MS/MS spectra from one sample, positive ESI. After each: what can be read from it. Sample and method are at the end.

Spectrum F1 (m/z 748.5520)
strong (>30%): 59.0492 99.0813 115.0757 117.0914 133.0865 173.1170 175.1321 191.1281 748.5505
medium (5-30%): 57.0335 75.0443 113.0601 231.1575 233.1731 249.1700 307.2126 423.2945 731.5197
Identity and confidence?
C36H78NO14+; most likely C36H74O14 as [M+NH4]+. No structure assigned. RT = 8.4 min.
Fragment ions: 748.5505: C36H78NO14+ precursor | 731.5197: C36H75O14+ loss of NH3 | 307.2126: C15H31O6+ | 249.1700: C12H25O5+ | 233.1731: C12H25O4+ | 231.1575: C12H23O4+ | 191.1281: C9H19O4+ | 175.1321: C9H19O3+ | 173.1170: C9H17O3+ | 133.0865: C6H13O3+ | 117.0914: C6H13O2+ | 115.0757: C6H11O2+ | 113.0601: C6H9O2+ | 99.0813: C6H11O+ | 75.0443: C3H7O2+ | 59.0492: C3H7O+ | 57.0335: C3H5O+

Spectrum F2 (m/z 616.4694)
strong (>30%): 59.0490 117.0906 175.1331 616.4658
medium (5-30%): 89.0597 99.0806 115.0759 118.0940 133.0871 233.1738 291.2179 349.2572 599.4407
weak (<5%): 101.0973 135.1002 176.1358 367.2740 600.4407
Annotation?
Likely PPG (10), CC(O)COC(C)COC(C)COC(C)COC(C)COC(C)COC(C)COC(C)COC(C)COC(C)CO or a close isomer (C30H62O11, [M+NH4]+). Class: Organooxygen compounds. This scan alone may not settle the call. RT = 8.4 min.
Fragment ions: 616.4658: C30H66NO11+ precursor | 599.4407: C30H63O11+ loss of NH3 | 291.2179: C15H31O5+ | 233.1738: C12H25O4+ | 175.1331: C9H19O3+ | 133.0871: C6H13O3+ | 117.0906: C6H13O2+ | 115.0759: C6H11O2+ | 99.0806: C6H11O+ | 89.0597: C4H9O2+ | 59.0490: C3H7O+
Candidates for C30H62O11 [M+NH4]+, with the chance of each: 0.43 PPG (10), CC(O)COC(C)COC(C)COC(C)COC(C)COC(C)COC(C)COC(C)COC(C)COC(C)CO | 0.09 CC(O)COC(C)COC(C)COC(C)COC(C)COCC(C)OCC(C)OCC(C)OCC(C)OCC(C)O | 0.48 something else

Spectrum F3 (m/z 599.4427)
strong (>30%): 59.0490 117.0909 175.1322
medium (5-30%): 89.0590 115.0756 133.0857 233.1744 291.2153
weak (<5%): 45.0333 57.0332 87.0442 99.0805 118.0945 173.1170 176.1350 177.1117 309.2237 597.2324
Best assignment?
[M+H]+ of C30H62O11; a weak lead is PPG (10), CC(O)COC(C)COC(C)COC(C)COC(C)COC(C)COC(C)COC(C)COC(C)COC(C)CO or something close to it. Another ion of the same compound would help confirm this. RT = 8.4 min.
Fragment ions: 291.2153: C15H31O5+ | 233.1744: C12H25O4+ | 175.1322: C9H19O3+ | 133.0857: C6H13O3+ | 117.0909: C6H13O2+ | 115.0756: C6H11O2+ | 89.0590: C4H9O2+ | 59.0490: C3H7O+ | 57.0332: C3H5O+

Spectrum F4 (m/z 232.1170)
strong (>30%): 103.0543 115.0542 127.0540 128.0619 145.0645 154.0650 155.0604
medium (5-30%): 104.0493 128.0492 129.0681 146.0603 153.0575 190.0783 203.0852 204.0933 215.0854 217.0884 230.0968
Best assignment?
C17H14N+; most likely C17H13N as [M+H]+. No structure assigned. RT = 8.6 min.
Fragment ions: 217.0884: C16H11N+• | 215.0854: C17H11+ loss of NH3 | 204.0933: C16H12+• | 203.0852: C16H11+ loss of CH3N | 154.0650: C11H8N+ loss of C6H6 | 153.0575: C11H7N+• | 128.0619: C10H8+• | 128.0492: C9H6N+ | 127.0540: C10H7+ | 115.0542: C9H7+ | 104.0493: C7H6N+ | 103.0543: C8H7+

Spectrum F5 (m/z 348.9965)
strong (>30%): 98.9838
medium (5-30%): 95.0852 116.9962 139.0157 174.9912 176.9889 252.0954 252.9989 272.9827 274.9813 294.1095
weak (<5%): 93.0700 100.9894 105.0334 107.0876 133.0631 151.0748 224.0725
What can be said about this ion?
Best ion formula, uncertain: C9H18Cl3NaO4P+. RT = 8.8 min

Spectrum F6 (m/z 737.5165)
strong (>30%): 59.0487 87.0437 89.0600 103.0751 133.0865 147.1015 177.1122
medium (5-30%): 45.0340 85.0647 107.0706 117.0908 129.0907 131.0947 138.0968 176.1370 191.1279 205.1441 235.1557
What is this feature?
C36H74NaO13+; most likely C36H74O13 as [M+Na]+. No structure assigned. Another ion of the same compound would help confirm this. RT = 8.9 min.
Fragment ions: 235.1557: C11H23O5+ | 205.1441: C10H21O4+ | 191.1279: C9H19O4+ | 177.1122: C8H17O4+ | 147.1015: C7H15O3+ | 133.0865: C6H13O3+ | 129.0907: C7H13O2+ | 117.0908: C6H13O2+ | 107.0706: C4H11O3+ | 103.0751: C5H11O2+ | 89.0600: C4H9O2+ | 87.0437: C4H7O2+ | 85.0647: C5H9O+ | 59.0487: C3H7O+ | 45.0340: C2H5O+

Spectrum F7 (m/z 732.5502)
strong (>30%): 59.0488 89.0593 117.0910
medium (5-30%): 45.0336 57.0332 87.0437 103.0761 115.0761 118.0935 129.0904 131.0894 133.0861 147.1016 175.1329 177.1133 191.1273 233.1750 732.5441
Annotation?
C36H78NO13+; most likely C36H74O13 as [M+NH4]+. No structure assigned. Class: Organooxygen compounds. RT = 8.9 min.
Fragment ions: 732.5441: C36H78NO13+ precursor | 233.1750: C12H25O4+ | 191.1273: C9H19O4+ | 177.1133: C8H17O4+ | 175.1329: C9H19O3+ | 147.1016: C7H15O3+ | 133.0861: C6H13O3+ | 129.0904: C7H13O2+ | 117.0910: C6H13O2+ | 115.0761: C6H11O2+ | 103.0761: C5H11O2+ | 89.0593: C4H9O2+ | 87.0437: C4H7O2+ | 59.0488: C3H7O+ | 57.0332: C3H5O+ | 45.0336: C2H5O+

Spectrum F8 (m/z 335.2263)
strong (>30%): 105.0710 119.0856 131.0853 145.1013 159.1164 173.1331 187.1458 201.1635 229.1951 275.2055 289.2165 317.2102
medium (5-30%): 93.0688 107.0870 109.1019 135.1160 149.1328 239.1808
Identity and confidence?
Best ion formula, uncertain: C20H31O4+. RT = 9.1 min.
Fragment ions: 317.2102: C20H29O3+ loss of H2O | 289.2165: C19H29O2+ loss of CH2O2 | 239.1808: C18H23+ loss of C2H8O4 | 229.1951: C17H25+ | 201.1635: C15H21+ | 173.1331: C13H17+ | 159.1164: C12H15+ | 149.1328: C11H17+ | 145.1013: C11H13+ | 135.1160: C10H15+ | 131.0853: C10H11+ | 119.0856: C9H11+ | 109.1019: C8H13+ | 105.0710: C8H9+ | 93.0688: C7H9+

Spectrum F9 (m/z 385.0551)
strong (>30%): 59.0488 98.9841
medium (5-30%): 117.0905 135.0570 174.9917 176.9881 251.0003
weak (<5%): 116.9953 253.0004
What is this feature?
C12H25Cl3O5P+; most likely C12H24Cl3O5P as [M+H]+. No structure assigned. Class: Organic phosphoric acids and derivatives. RT = 9.1 min.
Fragment ions: 117.0905: C6H13O2+ | 59.0488: C3H7O+
Candidates for C12H24Cl3O5P [M+H]+, with the chance of each: 0.06 CC(CCl)OCC(C)OP(=O)(OC(C)CCl)OC(C)CCl (in silico) | 0.04 3-(3-chloropropoxy)propyl bis(3-chloropropyl) phosphate, O=P(OCCCCl)(OCCCCl)OCCCOCCCCl | 0.03 CC(Cl)COC(C)COP(=O)(OCC(C)Cl)OCC(C)Cl (in silico) | 0.87 something else

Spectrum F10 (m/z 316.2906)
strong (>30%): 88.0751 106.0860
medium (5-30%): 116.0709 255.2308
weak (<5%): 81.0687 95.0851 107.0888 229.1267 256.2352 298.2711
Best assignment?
[M+H]+ of C18H37NO3; a weak lead is N,N-bis(2-hydroxyethyl)tetradecanamide, CCCCCCCCCCCCCC(=O)N(CCO)CCO or something close to it. Class: Fatty Acyls. RT = 9.5 min.
Fragment ions: 255.2308: C16H31O2+ loss of C2H7NO | 116.0709: C5H10NO2+ | 106.0860: C4H12NO2+ | 95.0851: C7H11+ | 88.0751: C4H10NO+
Candidates for C18H37NO3 [M+H]+, with the chance of each: 0.64 N,N-bis(2-hydroxyethyl)tetradecanamide, CCCCCCCCCCCCCC(=O)N(CCO)CCO | 0.36 something else

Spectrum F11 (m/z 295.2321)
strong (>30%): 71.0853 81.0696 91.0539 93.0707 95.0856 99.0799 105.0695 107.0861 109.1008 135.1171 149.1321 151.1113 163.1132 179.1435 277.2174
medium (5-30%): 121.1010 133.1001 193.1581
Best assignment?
Best ion formula, uncertain: C18H31O3+. This scan alone may not settle the call. RT = 9.6 min.
Fragment ions: 277.2174: C18H29O2+ loss of H2O | 193.1581: C13H21O+ | 179.1435: C12H19O+ | 151.1113: C10H15O+ | 149.1321: C11H17+ | 135.1171: C10H15+ | 133.1001: C10H13+ | 121.1010: C9H13+ | 109.1008: C8H13+ | 107.0861: C8H11+ | 105.0695: C8H9+ | 99.0799: C6H11O+ | 95.0856: C7H11+ | 93.0707: C7H9+ | 91.0539: C7H7+ | 81.0696: C6H9+ | 71.0853: C5H11+

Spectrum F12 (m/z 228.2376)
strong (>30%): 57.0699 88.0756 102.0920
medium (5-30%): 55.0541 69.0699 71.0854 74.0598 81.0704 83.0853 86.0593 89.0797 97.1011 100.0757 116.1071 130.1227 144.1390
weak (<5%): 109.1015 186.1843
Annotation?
[M+H]+ of C14H29NO; a weak lead is Tetradecanamide, CCCCCCCCCCCCCC(N)=O or something close to it. Class: Fatty Acyls. RT = 9.8 min.
Fragment ions: 186.1843: C11H24NO+ loss of C3H6 | 144.1390: C8H18NO+ loss of C6H12 | 130.1227: C7H16NO+ loss of C7H14 | 116.1071: C6H14NO+ | 109.1015: C8H13+ | 102.0920: C5H12NO+ | 100.0757: C5H10NO+ | 97.1011: C7H13+ | 88.0756: C4H10NO+ | 86.0593: C4H8NO+ | 83.0853: C6H11+ | 81.0704: C6H9+ | 74.0598: C3H8NO+ | 71.0854: C5H11+ | 69.0699: C5H9+ | 57.0699: C4H9+ | 55.0541: C4H7+
Candidates for C14H29NO [M+H]+, with the chance of each: 0.32 Tetradecanamide, CCCCCCCCCCCCCC(N)=O | 0.68 something else

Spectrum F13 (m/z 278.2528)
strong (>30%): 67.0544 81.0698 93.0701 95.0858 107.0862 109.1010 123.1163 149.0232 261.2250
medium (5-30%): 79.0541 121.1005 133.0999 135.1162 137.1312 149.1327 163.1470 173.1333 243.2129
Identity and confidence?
Ion formula C18H32NO+; adduct and structure open. RT = 9.9 min.
Fragment ions: 163.1470: C12H19+ | 149.1327: C11H17+ | 135.1162: C10H15+ | 123.1163: C9H15+ | 121.1005: C9H13+ | 109.1010: C8H13+ | 107.0862: C8H11+ | 95.0858: C7H11+ | 93.0701: C7H9+ | 81.0698: C6H9+ | 79.0541: C6H7+ | 67.0544: C5H7+

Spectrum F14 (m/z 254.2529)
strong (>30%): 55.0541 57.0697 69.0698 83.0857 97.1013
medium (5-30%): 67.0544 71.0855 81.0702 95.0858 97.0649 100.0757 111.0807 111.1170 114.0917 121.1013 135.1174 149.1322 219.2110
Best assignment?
Best ion formula, uncertain: C16H32NO+. This scan alone may not settle the call. RT = 10.0 min.
Fragment ions: 219.2110: C16H27+ loss of H2O + NH3 | 135.1174: C10H15+ | 121.1013: C9H13+ | 114.0917: C6H12NO+ | 111.1170: C8H15+ | 111.0807: C7H11O+ | 100.0757: C5H10NO+ | 97.1013: C7H13+ | 97.0649: C6H9O+ | 95.0858: C7H11+ | 83.0857: C6H11+ | 81.0702: C6H9+ | 71.0855: C5H11+ | 69.0698: C5H9+ | 67.0544: C5H7+ | 57.0697: C4H9+ | 55.0541: C4H7+

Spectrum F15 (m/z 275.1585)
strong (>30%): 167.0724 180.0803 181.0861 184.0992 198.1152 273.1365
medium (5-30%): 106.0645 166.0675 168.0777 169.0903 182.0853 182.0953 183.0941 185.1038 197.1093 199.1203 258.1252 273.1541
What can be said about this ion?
C19H19N2+; most likely C19H18N2 as [M+H]+. No structure assigned. RT = 10.1 min.
Fragment ions: 198.1152: C13H14N2+• | 184.0992: C12H12N2+• | 182.0953: C13H12N+ loss of C6H7N | 180.0803: C13H10N+ loss of C6H9N | 167.0724: C12H9N+• | 106.0645: C7H8N+
Candidates for C19H18N2 [M+H]+, with the chance of each: 0.13 2-N-(2-methylphenyl)-1-N-phenylbenzene-1,2-diamine, Cc1ccccc1Nc1ccccc1Nc1ccccc1 | 0.04 PTPD, Cc1ccccc1Nc1ccc(Nc2ccccc2)cc1 | 0.04 2-N-(4-methylphenyl)-1-N-phenylbenzene-1,2-diamine, Cc1ccc(Nc2ccccc2Nc2ccccc2)cc1 | 0.79 something else

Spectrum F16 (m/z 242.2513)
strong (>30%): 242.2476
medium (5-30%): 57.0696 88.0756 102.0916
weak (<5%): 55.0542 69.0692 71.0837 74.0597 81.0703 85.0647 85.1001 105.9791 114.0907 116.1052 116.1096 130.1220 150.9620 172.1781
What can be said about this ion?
Best ion formula, uncertain: C15H32NO+. RT = 10.1 min.
Fragment ions: 242.2476: C15H32NO+ precursor | 130.1220: C7H16NO+ | 114.0907: C6H12NO+ | 102.0916: C5H12NO+ | 88.0756: C4H10NO+ | 85.1001: C6H13+ | 85.0647: C5H9O+ | 81.0703: C6H9+ | 74.0597: C3H8NO+ | 69.0692: C5H9+ | 57.0696: C4H9+ | 55.0542: C4H7+
Candidates for C15H31NO [M+H]+, with the chance of each: 0.40 Pentadecanamide, CCCCCCCCCCCCCCC(N)=O | 0.60 something else

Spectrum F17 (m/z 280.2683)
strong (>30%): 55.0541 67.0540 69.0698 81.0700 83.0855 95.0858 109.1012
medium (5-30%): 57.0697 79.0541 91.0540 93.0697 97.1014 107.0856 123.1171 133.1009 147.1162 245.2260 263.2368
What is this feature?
Tentatively the lipid FA 18:2 amide (C18H33NO, [M+H]+). RT = 10.2 min.
Fragment ions: 263.2368: C18H31O+ loss of NH3 | 245.2260: C18H29+ loss of H2O + NH3 | 147.1162: C11H15+ | 133.1009: C10H13+ | 123.1171: C9H15+ | 109.1012: C8H13+ | 107.0856: C8H11+ | 97.1014: C7H13+ | 95.0858: C7H11+ | 93.0697: C7H9+ | 91.0540: C7H7+ | 83.0855: C6H11+ | 81.0700: C6H9+ | 79.0541: C6H7+ | 69.0698: C5H9+ | 67.0540: C5H7+ | 57.0697: C4H9+ | 55.0541: C4H7+

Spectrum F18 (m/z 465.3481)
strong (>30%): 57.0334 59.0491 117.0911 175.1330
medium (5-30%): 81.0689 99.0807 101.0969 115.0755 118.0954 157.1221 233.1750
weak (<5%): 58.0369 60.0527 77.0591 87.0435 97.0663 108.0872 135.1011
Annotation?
Best ion formula, uncertain: C24H49O8+. Class: Organooxygen compounds. RT = 10.4 min.
Fragment ions: 233.1750: C12H25O4+ | 175.1330: C9H19O3+ | 157.1221: C9H17O2+ | 117.0911: C6H13O2+ | 115.0755: C6H11O2+ | 101.0969: C6H13O+ | 99.0807: C6H11O+ | 87.0435: C4H7O2+ | 81.0689: C6H9+ | 59.0491: C3H7O+ | 57.0334: C3H5O+
Candidates, with the chance of each: 0.21 PPG (8), CC(O)COC(C)COC(C)COC(C)COC(C)COC(C)COC(C)COC(C)CO as [M+H-H2O]+ | 0.03 C=CCOCC(C)OCC(C)OCC(C)OCC(C)OCC(C)OCC(C)OCC(C)O as [M+H]+ (in silico) | 0.76 something else

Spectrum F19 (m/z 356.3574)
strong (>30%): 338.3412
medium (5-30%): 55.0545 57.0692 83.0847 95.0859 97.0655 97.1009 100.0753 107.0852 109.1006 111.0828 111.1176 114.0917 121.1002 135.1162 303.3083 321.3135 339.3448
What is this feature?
C22H46NO2+; most likely C22H45NO2 as [M+H]+. No structure assigned. Class: Fatty Acyls. RT = 10.4 min.
Fragment ions: 338.3412: C22H44NO+ loss of H2O | 321.3135: C22H41O+ loss of H2O + NH3 | 135.1162: C10H15+ | 121.1002: C9H13+ | 114.0917: C6H12NO+ | 111.1176: C8H15+ | 109.1006: C8H13+ | 107.0852: C8H11+ | 100.0753: C5H10NO+ | 97.1009: C7H13+ | 97.0655: C6H9O+ | 95.0859: C7H11+ | 83.0847: C6H11+ | 57.0692: C4H9+ | 55.0545: C4H7+

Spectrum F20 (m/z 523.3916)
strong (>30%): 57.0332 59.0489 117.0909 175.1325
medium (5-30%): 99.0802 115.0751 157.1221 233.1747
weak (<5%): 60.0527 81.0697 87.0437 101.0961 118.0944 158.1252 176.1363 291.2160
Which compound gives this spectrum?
Best ion formula, uncertain: C27H55O9+. Another ion of the same compound would help confirm this. RT = 10.7 min.
Fragment ions: 233.1747: C12H25O4+ | 175.1325: C9H19O3+ | 157.1221: C9H17O2+ | 117.0909: C6H13O2+ | 115.0751: C6H11O2+ | 99.0802: C6H11O+ | 87.0437: C4H7O2+ | 59.0489: C3H7O+ | 57.0332: C3H5O+

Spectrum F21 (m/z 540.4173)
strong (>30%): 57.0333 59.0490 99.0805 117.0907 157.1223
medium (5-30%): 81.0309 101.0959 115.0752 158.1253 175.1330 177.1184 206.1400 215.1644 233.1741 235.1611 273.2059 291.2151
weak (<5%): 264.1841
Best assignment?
C27H58NO9+; most likely C27H54O9 as [M+NH4]+. No structure assigned. Class: Organooxygen compounds. This scan alone may not settle the call. RT = 10.7 min.
Fragment ions: 291.2151: C15H31O5+ | 273.2059: C15H29O4+ | 233.1741: C12H25O4+ | 215.1644: C12H23O3+ | 206.1400: C9H20NO4+ | 175.1330: C9H19O3+ | 157.1223: C9H17O2+ | 117.0907: C6H13O2+ | 115.0752: C6H11O2+ | 101.0959: C6H13O+ | 99.0805: C6H11O+ | 59.0490: C3H7O+ | 57.0333: C3H5O+
Candidates for C27H54O9 [M+NH4]+, with the chance of each: 0.16 C=CCOCC(C)OCC(C)OCC(C)OCC(C)OCC(C)OCC(C)OCC(C)OCC(C)O (in silico) | 0.84 something else

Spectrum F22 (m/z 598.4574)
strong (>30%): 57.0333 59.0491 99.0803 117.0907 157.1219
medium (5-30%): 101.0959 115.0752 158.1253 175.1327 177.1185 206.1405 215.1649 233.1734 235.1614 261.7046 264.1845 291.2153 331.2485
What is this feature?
Best ion formula, uncertain: C30H64NO10+. RT = 10.9 min.
Fragment ions: 291.2153: C15H31O5+ | 233.1734: C12H25O4+ | 215.1649: C12H23O3+ | 175.1327: C9H19O3+ | 157.1219: C9H17O2+ | 117.0907: C6H13O2+ | 115.0752: C6H11O2+ | 101.0959: C6H13O+ | 99.0803: C6H11O+ | 59.0491: C3H7O+ | 57.0333: C3H5O+
Candidates for C30H60O10 [M+NH4]+, with the chance of each: 0.11 C=CCOCC(C)OCC(C)OCC(C)OCC(C)OCC(C)OCC(C)OCC(C)OCC(C)OCC(C)O (in silico) | 0.89 something else

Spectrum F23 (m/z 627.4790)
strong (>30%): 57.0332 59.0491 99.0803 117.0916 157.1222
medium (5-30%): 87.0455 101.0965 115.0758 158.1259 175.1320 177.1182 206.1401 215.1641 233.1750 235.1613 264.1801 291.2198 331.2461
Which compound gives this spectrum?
Best ion formula, uncertain: C32H67O11+. The call may need more than this one scan. RT = 11.1 min.
Fragment ions: 331.2461: C18H35O5+ | 233.1750: C12H25O4+ | 215.1641: C12H23O3+ | 175.1320: C9H19O3+ | 157.1222: C9H17O2+ | 117.0916: C6H13O2+ | 115.0758: C6H11O2+ | 101.0965: C6H13O+ | 99.0803: C6H11O+ | 59.0491: C3H7O+ | 57.0332: C3H5O+
Candidates for C32H66O11 [M+H]+, with the chance of each: 0.20 CCCCCCCCCCCCOCCOCCOCCOCCOCCOCCOCCOCCOCCOCCO | 0.80 something else

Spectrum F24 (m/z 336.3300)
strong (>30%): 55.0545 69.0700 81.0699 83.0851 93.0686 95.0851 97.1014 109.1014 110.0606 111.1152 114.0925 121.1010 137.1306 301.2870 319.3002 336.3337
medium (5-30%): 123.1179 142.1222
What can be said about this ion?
C22H42NO+; most likely C22H41NO as [M+H]+. No structure assigned. RT = 11.2 min.
Fragment ions: 319.3002: C22H39O+ loss of NH3 | 301.2870: C22H37+ loss of H2O + NH3 | 142.1222: C8H16NO+ | 123.1179: C9H15+ | 121.1010: C9H13+ | 114.0925: C6H12NO+ | 110.0606: C6H8NO+ | 109.1014: C8H13+ | 97.1014: C7H13+ | 95.0851: C7H11+ | 83.0851: C6H11+ | 81.0699: C6H9+ | 69.0700: C5H9+ | 55.0545: C4H7+

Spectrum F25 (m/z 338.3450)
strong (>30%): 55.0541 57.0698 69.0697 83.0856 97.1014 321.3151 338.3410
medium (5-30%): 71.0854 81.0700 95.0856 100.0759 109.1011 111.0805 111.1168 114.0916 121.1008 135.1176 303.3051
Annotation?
C22H44NO+; most likely C22H43NO as [M+H]+. No structure assigned. RT = 11.5 min.
Fragment ions: 338.3410: C22H44NO+ precursor | 321.3151: C22H41O+ loss of NH3 | 303.3051: C22H39+ loss of H2O + NH3 | 135.1176: C10H15+ | 121.1008: C9H13+ | 114.0916: C6H12NO+ | 111.1168: C8H15+ | 111.0805: C7H11O+ | 109.1011: C8H13+ | 100.0759: C5H10NO+ | 97.1014: C7H13+ | 95.0856: C7H11+ | 83.0856: C6H11+ | 81.0700: C6H9+ | 71.0854: C5H11+ | 69.0697: C5H9+ | 57.0698: C4H9+ | 55.0541: C4H7+

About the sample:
Sample origin: Salinispora arenicola
MS platform: QToF Bruker Impact 2
Study design: Salinispora arenicola SH-78 from a marine sponge was grown with the OSMAC approach, varying culture time, medium and solid or liquid support.
Strain: SH-78
Setting: solid culture
Extract: ethyl acetate
Medium: A1 solid agar medium
Time: 14 days
Material: culture extract
Data set: Salinispora Arenicola Culture Solide 14 jours Acetate
